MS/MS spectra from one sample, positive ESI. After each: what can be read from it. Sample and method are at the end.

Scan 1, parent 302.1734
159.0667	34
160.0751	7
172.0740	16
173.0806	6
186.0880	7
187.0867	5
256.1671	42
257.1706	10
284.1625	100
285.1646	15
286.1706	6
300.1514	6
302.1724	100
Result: Losses from the precursor: H2O to 284.1625, CH2O2 to 256.1671. Retention time: 5.0 min.

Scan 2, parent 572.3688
98.9847	3
104.1077	5	C5H14NO+
125.0010	14
132.0441	4
146.9813	3
150.0531	3
184.0737	100
185.0762	18
186.0789	2
443.2528	5	C23H40O6P+ loss of C7H15NO
445.2662	5
502.3193	3
572.3726	5	precursor
Result: Tentatively the lipid LPC 22:4 (C30H54NO7P, [M+H]+). Estimated probability 0.50. Retention time: 8.0 min.

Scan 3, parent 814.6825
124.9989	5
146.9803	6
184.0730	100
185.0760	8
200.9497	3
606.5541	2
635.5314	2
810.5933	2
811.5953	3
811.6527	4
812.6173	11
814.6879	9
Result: Probably SM 42:2;O2, C47H93N2O6P, as [M+H]+. The selected precursor is its M+1 isotope peak. Estimated probability 0.76. Retention time: 11.3 min.

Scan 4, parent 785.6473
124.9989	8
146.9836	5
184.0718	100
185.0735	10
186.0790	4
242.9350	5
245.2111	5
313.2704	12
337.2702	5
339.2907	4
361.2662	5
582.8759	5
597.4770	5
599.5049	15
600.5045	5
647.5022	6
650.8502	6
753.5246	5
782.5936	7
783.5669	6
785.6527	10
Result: Tentative composition C45H90N2O6P+. Retention time: 12.2 min.

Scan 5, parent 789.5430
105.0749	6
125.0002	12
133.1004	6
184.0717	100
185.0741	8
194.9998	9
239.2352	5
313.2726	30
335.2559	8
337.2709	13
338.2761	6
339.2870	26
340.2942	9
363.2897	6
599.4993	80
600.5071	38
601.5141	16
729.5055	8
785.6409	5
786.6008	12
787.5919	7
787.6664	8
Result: Tentative composition C42H79NO10P+. The selected precursor is its M+1 isotope peak. Estimated probability 0.52. Retention time: 12.4 min.

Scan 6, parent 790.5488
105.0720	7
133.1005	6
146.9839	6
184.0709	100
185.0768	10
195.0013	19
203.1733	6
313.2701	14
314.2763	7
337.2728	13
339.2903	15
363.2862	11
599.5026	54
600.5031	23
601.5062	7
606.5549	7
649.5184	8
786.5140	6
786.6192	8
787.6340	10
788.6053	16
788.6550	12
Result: Tentative composition C42H79NO10P+. The selected precursor is its M+2 isotope peak. Retention time: 12.4 min.

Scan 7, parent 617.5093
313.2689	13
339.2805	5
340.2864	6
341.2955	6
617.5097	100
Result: Tentative composition C37H70NaO5+. This ion alone may not settle the call. Retention time: 13.3 min.

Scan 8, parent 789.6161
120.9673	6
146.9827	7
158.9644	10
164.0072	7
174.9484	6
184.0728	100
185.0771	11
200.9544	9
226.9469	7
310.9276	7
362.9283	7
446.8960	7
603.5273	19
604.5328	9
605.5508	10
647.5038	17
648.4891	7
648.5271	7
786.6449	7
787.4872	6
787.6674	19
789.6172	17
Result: Probably PC 36:1, C44H86NO8P, as [M+H]+. The selected precursor is its M+1 isotope peak. Estimated probability 0.73. Retention time: 14.2 min.

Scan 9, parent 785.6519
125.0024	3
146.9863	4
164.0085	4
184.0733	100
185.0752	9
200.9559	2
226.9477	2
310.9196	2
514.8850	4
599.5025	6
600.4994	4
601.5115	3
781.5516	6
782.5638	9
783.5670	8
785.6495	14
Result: Probably SM 40:2;O2, C45H89N2O6P, as [M+H]+. Estimated probability 0.88. Retention time: 14.2 min.

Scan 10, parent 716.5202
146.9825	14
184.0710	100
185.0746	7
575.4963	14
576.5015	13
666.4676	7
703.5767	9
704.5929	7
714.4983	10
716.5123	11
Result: Ion formula C39H75NO8P+; adduct and structure open. A better scan would help confirm this. Retention time: 15.6 min.

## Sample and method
Species: Homo sapiens
Instrument: maXis
Preparation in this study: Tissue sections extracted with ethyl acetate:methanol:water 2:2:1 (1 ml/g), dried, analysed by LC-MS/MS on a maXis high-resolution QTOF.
Extract: ethyl acetate:methanol:water 2:2:1
Material: lung tissue
Clinical group: cystic fibrosis
Dataset: Cystic Fibrosis Human lung tissue
MassIVE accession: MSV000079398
